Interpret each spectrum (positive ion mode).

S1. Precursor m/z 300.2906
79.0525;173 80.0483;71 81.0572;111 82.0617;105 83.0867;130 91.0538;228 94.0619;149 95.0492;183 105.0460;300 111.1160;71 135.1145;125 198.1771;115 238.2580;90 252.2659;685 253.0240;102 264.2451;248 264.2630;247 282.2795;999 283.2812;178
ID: C18H38NO2+; most likely C18H37NO2 as [M+H]+. No structure assigned. Much of the strong signal is not assigned to this ion. Elutes at 4.7 min.

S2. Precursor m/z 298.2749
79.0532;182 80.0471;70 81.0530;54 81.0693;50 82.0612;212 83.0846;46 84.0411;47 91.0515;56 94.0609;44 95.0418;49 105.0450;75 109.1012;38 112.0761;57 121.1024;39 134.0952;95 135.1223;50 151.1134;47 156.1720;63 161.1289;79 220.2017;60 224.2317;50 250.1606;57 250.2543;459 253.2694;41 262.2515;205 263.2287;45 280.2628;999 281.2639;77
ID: C18H36NO2+; most likely C18H35NO2 as [M+H]+. No structure assigned. Elutes at 4.1 min.
Peaks:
79.0532 C6H7+
81.0693 C6H9+
83.0846 C6H11+
112.0761 C6H10NO+
134.0952 C9H12N+
151.1134 C10H15O+
250.2543 C17H32N+
262.2515 C18H32N+
280.2628 C18H34NO+

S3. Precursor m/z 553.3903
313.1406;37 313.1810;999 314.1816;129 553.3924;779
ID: Best ion formula, uncertain: C30H58NaO5S+. A better scan would help confirm this. Elutes at 8.2 min.
Candidates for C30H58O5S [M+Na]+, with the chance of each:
Didodecyl 3,3'-sulphinylbispropionate, CCCCCCCCCCCCOC(=O)CC[S+]([O-])CCC(=O)OCCCCCCCCCCCC 24%
none of these 76%

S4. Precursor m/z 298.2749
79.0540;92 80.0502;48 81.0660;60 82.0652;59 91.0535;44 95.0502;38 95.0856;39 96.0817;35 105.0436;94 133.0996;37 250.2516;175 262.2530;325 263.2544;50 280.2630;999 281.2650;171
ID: A weak lead: SPB 18:2;O2, C18H35NO2, [M+H]+. Elutes at 4.1 min.
Peaks:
79.0540 C6H7+
80.0502 C5H6N+
82.0652 C5H8N+
91.0535 C7H7+
250.2516 C17H32N+
262.2530 C18H32N+
280.2630 C18H34NO+

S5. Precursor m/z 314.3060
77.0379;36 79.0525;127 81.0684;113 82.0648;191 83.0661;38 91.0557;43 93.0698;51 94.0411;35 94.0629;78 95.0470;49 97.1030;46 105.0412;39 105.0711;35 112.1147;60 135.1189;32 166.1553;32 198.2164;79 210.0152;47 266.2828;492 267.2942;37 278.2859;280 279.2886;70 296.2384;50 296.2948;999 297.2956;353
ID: C19H40NO2+; most likely C19H39NO2 as [M+H]+. No structure assigned. A better scan would help confirm this. Elutes at 4.8 min.
Peaks:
82.0648 C5H8N+
91.0557 C7H7+
93.0698 C7H9+
266.2828 C18H36N+
278.2859 C19H36N+
296.2948 C19H38NO+

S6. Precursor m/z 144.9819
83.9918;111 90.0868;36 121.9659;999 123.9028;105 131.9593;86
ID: Best ion formula, uncertain: C2H7ClO3P+. Much of the strong signal is not assigned to this ion. Elutes at 9.3 min.

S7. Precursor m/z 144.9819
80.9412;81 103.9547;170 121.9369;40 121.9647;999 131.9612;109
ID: Reads as inorganic or metal-containing ion. Elutes at 9.1 min.

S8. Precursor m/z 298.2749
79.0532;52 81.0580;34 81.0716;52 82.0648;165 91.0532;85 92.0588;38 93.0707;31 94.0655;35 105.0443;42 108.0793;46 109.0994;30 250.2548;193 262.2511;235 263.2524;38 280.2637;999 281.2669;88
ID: C18H36NO2+; most likely C18H35NO2 as [M+H]+. No structure assigned. A better scan would help confirm this. Elutes at 4.1 min.
Peaks:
79.0532 C6H7+
82.0648 C5H8N+
91.0532 C7H7+
250.2548 C17H32N+
262.2511 C18H32N+
280.2637 C18H34NO+

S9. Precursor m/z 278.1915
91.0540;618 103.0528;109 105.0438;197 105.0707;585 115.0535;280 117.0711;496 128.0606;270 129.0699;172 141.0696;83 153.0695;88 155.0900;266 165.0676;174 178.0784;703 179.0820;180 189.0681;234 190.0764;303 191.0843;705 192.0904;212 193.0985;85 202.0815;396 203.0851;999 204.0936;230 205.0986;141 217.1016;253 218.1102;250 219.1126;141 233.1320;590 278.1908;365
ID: Ion formula C20H24N+; adduct and structure open. Elutes at 3.1 min.
Peaks:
91.0540 C7H7+
105.0707 C8H9+
115.0535 C9H7+
117.0711 C9H9+
129.0699 C10H9+
141.0696 C11H9+
153.0695 C12H9+
191.0843 C15H11+
233.1320 C18H17+
278.1908 precursor

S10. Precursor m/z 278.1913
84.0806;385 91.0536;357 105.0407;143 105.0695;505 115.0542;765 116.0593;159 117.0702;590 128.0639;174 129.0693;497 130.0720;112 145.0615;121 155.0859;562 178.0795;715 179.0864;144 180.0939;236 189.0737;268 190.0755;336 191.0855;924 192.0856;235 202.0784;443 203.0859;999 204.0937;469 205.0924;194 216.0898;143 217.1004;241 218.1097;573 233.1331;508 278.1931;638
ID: Ion formula C20H24N+; adduct and structure open. Class: Dibenzocycloheptenes. Elutes at 3.2 min.
Peaks:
84.0806 C5H10N+
91.0536 C7H7+
105.0695 C8H9+
115.0542 C9H7+
117.0702 C9H9+
129.0693 C10H9+
155.0859 C12H11+
179.0864 C14H11+
191.0855 C15H11+
233.1331 C18H17+
278.1931 precursor

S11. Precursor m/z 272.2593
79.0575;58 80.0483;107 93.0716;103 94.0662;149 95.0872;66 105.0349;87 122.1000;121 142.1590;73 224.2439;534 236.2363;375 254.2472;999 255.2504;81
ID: C16H34NO2+; most likely C16H33NO2 as [M+H]+. No structure assigned. Elutes at 4.0 min.
Peaks:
80.0483 C5H6N+
94.0662 C6H8N+
142.1590 C9H20N+
236.2363 C16H30N+
254.2472 C16H32NO+

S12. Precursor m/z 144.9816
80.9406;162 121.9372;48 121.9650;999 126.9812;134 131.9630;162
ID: Reads as inorganic or metal-containing ion. A better scan would help confirm this. Elutes at 8.3 min.

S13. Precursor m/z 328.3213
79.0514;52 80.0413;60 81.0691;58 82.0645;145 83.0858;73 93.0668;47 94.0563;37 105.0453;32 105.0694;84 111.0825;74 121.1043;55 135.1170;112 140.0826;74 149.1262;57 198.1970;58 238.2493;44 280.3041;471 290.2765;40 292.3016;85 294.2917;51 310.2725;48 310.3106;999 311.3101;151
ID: C20H42NO2+; most likely C20H41NO2 as [M+H]+. No structure assigned. Elutes at 5.1 min.
Peaks:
81.0691 C6H9+
82.0645 C5H8N+
83.0858 C6H11+
105.0694 C8H9+
135.1170 C10H15+
292.3016 C20H38N+
310.3106 C20H40NO+

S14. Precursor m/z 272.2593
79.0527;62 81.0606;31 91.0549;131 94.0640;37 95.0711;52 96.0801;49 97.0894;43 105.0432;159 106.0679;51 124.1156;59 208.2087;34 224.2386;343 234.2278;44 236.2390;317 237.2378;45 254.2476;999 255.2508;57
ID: C16H34NO2+; most likely C16H33NO2 as [M+H]+. No structure assigned. Elutes at 4.0 min.
Peaks:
91.0549 C7H7+
96.0801 C6H10N+
224.2386 C15H30N+
236.2390 C16H30N+
254.2476 C16H32NO+

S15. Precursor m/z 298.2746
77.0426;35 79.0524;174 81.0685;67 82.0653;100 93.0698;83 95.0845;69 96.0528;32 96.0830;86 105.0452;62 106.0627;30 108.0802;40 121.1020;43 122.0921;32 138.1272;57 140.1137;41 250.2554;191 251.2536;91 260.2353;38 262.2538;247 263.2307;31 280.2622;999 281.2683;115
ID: A weak lead: SPB 18:2;O2, C18H35NO2, [M+H]+. Elutes at 4.2 min.
Peaks:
81.0685 C6H9+
82.0653 C5H8N+
93.0698 C7H9+
95.0845 C7H11+
108.0802 C7H10N+
121.1020 C9H13+
138.1272 C9H16N+
250.2554 C17H32N+
262.2538 C18H32N+
280.2622 C18H34NO+

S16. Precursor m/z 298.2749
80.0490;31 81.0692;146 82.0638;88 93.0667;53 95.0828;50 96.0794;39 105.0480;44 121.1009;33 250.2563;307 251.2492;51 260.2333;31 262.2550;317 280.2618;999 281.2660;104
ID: C18H36NO2+; most likely C18H35NO2 as [M+H]+. No structure assigned. A better scan would help confirm this. Elutes at 4.1 min.
Peaks:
81.0692 C6H9+
82.0638 C5H8N+
262.2550 C18H32N+
280.2618 C18H34NO+

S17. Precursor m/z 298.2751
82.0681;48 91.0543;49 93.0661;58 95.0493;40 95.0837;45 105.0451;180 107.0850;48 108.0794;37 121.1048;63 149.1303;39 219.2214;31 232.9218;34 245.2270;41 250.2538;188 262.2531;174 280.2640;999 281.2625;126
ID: A weak lead: SPB 18:2;O2, C18H35NO2, [M+H]+. Elutes at 4.2 min.
Peaks:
91.0543 C7H7+
107.0850 C8H11+
245.2270 C18H29+
250.2538 C17H32N+
262.2531 C18H32N+
280.2640 C18H34NO+

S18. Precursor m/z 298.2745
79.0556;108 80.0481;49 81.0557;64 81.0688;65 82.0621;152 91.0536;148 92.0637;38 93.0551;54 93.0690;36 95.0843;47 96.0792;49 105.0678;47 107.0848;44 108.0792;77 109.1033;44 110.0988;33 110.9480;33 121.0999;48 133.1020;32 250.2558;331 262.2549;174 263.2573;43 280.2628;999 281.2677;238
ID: C18H36NO2+; most likely C18H35NO2 as [M+H]+. No structure assigned. A better scan would help confirm this. Elutes at 4.1 min.
Peaks:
79.0556 C6H7+
80.0481 C5H6N+
81.0688 C6H9+
91.0536 C7H7+
95.0843 C7H11+
107.0848 C8H11+
121.0999 C9H13+
262.2549 C18H32N+
280.2628 C18H34NO+

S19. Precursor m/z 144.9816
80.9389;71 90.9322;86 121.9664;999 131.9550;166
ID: Reads as inorganic or metal-containing ion. A better scan would help confirm this. Elutes at 8.4 min.

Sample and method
Instrument: Maxis II HD
Preparation in this study: Commercial lipid standards diluted in solvent, 5 uL injected, positive ion mode on a Maxis II HD qTOF.
Study design: Commercial lipid standards and lipid mixtures (sphingolipids, gangliosides, ceramides, fatty acid methyl esters) were analysed by qTOF mass spectrometry to build a reference spectral library. There is no biological comparison.
Material: sphingosine standard (brain)
Method: positive mode, Maxis II HD qTOF
Run type: standard
Study: Lipid standards and lipid mixtures
Tags: qTOF, Lipids
